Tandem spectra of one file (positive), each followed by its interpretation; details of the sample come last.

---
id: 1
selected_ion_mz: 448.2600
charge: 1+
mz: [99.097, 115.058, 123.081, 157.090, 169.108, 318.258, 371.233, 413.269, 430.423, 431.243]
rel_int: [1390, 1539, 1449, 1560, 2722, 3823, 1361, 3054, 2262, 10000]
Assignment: Small ions: 169.108 C7H13N4O+, 123.081 C8H11O+. No formula scored well. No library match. Eluted at 157 s.

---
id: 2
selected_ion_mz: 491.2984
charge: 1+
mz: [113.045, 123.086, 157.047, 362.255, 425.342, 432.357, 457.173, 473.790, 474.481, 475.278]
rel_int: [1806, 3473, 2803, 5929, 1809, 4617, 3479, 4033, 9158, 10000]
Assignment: No formula scored well. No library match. Eluted at 352 s.

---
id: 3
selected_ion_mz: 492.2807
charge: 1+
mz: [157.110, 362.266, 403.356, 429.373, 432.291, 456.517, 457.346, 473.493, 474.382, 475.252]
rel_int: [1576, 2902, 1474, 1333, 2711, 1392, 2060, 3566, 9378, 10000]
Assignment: The ion is C23H42NO10+. A better scan would help confirm this. Eluted at 451 s.

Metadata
Mass spectrometer: LTQ Velos ETD
Method: LC-MS/MS lipidomics, positive mode
Run type: blank
Data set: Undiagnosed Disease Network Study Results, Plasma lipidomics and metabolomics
